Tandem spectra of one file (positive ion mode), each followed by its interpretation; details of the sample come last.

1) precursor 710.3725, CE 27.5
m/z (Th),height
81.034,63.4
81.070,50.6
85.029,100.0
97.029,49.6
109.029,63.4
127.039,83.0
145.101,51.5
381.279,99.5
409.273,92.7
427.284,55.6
Low-mass fragments fit 127.039 C6H7O3+, 85.029 C4H5O2+, 81.034 C5H5O+.

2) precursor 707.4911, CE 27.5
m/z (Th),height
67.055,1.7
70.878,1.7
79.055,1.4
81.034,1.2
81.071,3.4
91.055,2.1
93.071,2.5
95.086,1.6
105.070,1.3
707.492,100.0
Low-mass fragments fit 105.070 C8H9+, 95.086 C7H11+.

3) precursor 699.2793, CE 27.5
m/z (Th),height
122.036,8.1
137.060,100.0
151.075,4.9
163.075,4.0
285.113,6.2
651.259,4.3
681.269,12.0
Likely formula C40H42O11 ([M+H]+, ion C40H43O11+).

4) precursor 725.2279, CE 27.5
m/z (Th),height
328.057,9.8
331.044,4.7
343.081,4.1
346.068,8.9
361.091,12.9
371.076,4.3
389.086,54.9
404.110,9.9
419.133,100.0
Composition C33H41O18+; not identified further.

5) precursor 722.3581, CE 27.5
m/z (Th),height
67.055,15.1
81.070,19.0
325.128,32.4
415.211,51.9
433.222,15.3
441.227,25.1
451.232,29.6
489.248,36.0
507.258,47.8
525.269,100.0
Low-mass fragments fit 81.070 C6H9+.

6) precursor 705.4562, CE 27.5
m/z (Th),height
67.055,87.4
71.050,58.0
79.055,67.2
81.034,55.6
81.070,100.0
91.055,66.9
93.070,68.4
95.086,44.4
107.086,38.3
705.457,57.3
Low-mass fragments fit 93.070 C7H9+, 81.070 C6H9+, 79.055 C6H7+.

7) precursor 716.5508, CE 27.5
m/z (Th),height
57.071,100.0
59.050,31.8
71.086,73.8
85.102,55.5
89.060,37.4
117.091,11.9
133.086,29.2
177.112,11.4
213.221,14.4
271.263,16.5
Likely formula C36H74O12 ([M+NH4]+, ion C36H78NO12+). Class: Organooxygen compounds.
Chance of each structure for C36H74O12 [M+NH4]+: CCCCCCCCCCOCC(C)OCC(C)OCC(C)OCC(C)OCCOCCOCCOCCOCCOCCOCCO (in silico): 16%; none of these: 84%

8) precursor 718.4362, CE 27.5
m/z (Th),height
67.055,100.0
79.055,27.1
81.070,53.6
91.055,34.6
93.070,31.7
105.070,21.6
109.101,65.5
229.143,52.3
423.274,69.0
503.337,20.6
Fragments: 109.101 C8H13+, 81.070 C6H9+, 67.055 C5H7+. Likely formula C36H60O13 ([M+NH4]+, ion C36H64NO13+).

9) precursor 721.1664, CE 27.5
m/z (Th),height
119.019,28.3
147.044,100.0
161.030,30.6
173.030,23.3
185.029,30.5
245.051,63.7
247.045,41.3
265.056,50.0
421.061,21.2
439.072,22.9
No annotation.

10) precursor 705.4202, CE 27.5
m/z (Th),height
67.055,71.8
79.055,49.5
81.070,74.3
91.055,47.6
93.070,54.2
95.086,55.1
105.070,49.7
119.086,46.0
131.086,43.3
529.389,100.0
Precursor loses C6H8O6 to 529.389. Main product ions: 529.389 C33H53O5+, 81.070 C6H9+. Ion formula probably C39H61O11+.

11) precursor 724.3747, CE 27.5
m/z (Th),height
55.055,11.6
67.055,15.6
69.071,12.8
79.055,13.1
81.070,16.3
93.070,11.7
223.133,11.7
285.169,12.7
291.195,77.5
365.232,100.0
Peaks explained: 291.195 C18H27O3+, 93.070 C7H9+, 81.070 C6H9+, 79.055 C6H7+, 69.071 C5H9+, 67.055 C5H7+. Likely formula C33H54O16 ([M+NH4]+, ion C33H58NO16+).

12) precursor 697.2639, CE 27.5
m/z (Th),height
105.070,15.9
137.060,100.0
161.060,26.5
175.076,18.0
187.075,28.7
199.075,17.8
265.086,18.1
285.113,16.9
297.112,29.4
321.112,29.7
Low-mass fragments fit 105.070 C8H9+.

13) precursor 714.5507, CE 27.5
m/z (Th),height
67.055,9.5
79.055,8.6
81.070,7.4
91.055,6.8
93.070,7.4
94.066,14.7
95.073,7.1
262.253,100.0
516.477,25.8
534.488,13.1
Precursor loses C6H12O6 to 534.488. Tentatively the lipid HexCer 34:2;O3 (C40H75NO9, [M+H]+).

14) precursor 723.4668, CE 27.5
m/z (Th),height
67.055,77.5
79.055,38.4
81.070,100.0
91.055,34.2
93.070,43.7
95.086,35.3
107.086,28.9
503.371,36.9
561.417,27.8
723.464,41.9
Precursor loses C6H10O5 to 561.417. Main product ions: 81.070 C6H9+, 67.055 C5H7+. Ion formula probably C40H67O11+.

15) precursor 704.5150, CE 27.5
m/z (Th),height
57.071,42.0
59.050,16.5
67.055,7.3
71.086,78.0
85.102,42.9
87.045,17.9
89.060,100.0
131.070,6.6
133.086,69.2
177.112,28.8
Fragment formulas: 89.060 C4H9O2+, 71.086 C5H11+. [M+NH4]+ of C34H70O13; a weak lead is CCCCCCCCCCOCCOCCOCCOCCOCCOCCOCCOCCOCCOCCOCCOCCO or something close to it.
Chance of each structure for C34H70O13 [M+NH4]+: CCCCCCCCCCOCCOCCOCCOCCOCCOCCOCCOCCOCCOCCOCCOCCO: 55%; none of these: 45%

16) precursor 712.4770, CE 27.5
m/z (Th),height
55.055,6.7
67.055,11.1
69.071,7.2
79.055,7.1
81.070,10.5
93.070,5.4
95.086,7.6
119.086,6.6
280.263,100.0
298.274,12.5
Low-mass fragments fit 95.086 C7H11+, 81.070 C6H9+, 79.055 C6H7+.

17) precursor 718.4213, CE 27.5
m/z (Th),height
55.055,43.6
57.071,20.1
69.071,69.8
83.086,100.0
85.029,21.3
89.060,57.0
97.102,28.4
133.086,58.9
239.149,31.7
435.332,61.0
Low-mass fragments fit 133.086 C6H13O3+, 89.060 C4H9O2+, 83.086 C6H11+. Often a marker: 133.086 (polyethylene glycol unit), 89.060 (polyethylene glycol unit); isomers are possible.

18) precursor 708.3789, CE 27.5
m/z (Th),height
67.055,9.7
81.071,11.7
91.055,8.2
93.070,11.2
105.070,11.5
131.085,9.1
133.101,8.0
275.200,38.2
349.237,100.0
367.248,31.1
Fragment formulas: 367.248 C21H35O5+, 275.200 C18H27O2+, 81.071 C6H9+. Composition C33H58NO15+; not identified further.

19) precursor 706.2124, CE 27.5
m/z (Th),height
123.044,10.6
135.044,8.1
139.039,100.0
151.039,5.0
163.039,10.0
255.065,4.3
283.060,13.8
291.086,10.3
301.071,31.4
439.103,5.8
Ion formula probably C36H36NO14+.

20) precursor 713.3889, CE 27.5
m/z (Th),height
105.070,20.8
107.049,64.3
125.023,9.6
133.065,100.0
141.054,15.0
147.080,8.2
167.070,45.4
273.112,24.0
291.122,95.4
Low-mass fragments fit 133.065 C9H9O+, 107.049 C7H7O+, 105.070 C8H9+.

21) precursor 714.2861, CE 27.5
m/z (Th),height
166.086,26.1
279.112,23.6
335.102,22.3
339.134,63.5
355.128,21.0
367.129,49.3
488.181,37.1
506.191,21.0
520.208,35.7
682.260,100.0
Peaks explained: 520.208 C28H30N3O7+, 367.129 C20H19N2O5+, 335.102 C19H15N2O4+, 279.112 C17H15N2O2+, 166.086 C9H12NO2+. Likely formula C35H43N3O13 ([M+H]+, ion C35H44N3O13+).

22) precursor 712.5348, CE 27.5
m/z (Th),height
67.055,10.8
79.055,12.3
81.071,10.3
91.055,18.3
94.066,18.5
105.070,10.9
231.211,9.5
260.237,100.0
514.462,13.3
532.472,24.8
Tentatively the lipid HexCer 34:3;O3 (C40H73NO9, [M+H]+).

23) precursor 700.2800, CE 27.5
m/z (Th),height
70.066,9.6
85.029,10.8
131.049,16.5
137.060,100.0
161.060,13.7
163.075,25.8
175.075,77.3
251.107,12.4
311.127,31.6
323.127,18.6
Fragments: 323.127 C20H19O4+, 175.075 C11H11O2+, 163.075 C10H11O2+, 137.060 C8H9O2+. [M+NH4]+ of C32H42O16; a weak lead is COc1cc(C2Oc3c(OC)cc(C=CCOC4OC(CO)C(O)C(O)C4O)cc3C2CO)ccc1OC1OC(CO)C(O)C(O)C1O or something close to it. Class: 2-arylbenzofuran flavonoids.

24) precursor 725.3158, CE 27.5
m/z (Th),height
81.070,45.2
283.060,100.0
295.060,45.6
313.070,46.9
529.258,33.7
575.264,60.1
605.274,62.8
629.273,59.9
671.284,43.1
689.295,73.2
Precursor loses 2 H2O to 689.295. Low-mass fragments fit 81.070 C6H9+.

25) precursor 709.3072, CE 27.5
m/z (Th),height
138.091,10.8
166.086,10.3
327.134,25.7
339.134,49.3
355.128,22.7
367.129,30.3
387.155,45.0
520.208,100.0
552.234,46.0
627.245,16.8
Low-mass fragments fit 138.091 C8H12NO+.

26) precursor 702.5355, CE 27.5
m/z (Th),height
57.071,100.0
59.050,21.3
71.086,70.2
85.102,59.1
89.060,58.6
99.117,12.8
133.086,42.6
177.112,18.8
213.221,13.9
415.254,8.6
Likely formula C35H72O12 ([M+NH4]+, ion C35H76NO12+). Class: Organooxygen compounds.
Chance of each structure for C35H72O12 [M+NH4]+: CCCCCCCCCCOCC(C)OCC(C)OCC(C)OCCOCCOCCOCCOCCOCCOCCOCCO (in silico): 15%; CCCCCCCCCCCCCOCCOCCOCCOCCOCCOCCOCCOCCOCCOCCOCCO: 4%; none of these: 81%

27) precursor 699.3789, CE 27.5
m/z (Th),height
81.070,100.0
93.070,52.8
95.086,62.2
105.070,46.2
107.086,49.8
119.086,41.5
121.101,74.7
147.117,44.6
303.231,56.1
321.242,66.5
Low-mass fragments fit 121.101 C9H13+, 95.086 C7H11+, 81.070 C6H9+.

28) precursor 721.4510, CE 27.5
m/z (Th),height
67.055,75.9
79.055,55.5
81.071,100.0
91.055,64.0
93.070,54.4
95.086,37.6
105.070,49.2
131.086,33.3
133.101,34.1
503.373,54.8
Ion formula probably C40H65O11+.

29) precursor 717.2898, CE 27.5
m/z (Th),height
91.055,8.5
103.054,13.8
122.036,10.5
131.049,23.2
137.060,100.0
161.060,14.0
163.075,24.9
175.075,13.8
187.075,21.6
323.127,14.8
Ion formula probably C40H45O12+.

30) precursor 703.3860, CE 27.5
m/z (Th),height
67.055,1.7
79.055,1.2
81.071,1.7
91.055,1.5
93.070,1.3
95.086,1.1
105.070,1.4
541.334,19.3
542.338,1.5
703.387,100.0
Precursor loses C6H10O5 to 541.334. Low-mass fragments fit 105.070 C8H9+, 95.086 C7H11+, 93.070 C7H9+.

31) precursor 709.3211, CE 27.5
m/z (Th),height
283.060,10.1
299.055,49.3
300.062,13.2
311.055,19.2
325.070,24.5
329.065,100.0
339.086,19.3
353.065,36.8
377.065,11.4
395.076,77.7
No confident match or formula.

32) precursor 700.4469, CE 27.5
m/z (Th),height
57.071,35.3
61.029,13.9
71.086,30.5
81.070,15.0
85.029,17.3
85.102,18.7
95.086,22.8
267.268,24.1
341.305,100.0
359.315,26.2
Composition C33H66NO14+; not identified further. Class: Glycerolipids.

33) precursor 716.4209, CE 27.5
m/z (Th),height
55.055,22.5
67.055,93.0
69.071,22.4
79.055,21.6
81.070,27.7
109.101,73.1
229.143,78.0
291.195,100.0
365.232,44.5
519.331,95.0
Ion formula probably C36H62NO13+.

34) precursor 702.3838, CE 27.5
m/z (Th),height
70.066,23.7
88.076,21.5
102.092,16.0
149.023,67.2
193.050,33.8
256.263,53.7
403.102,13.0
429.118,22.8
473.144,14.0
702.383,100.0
Low-mass fragments fit 149.023 C8H5O3+, 102.092 C5H12NO+, 88.076 C4H10NO+. Often a marker: 149.023 (phthalate); isomers are possible.

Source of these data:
Source given for the study: Passiflora edulis
MS platform: Q Exactive
Title: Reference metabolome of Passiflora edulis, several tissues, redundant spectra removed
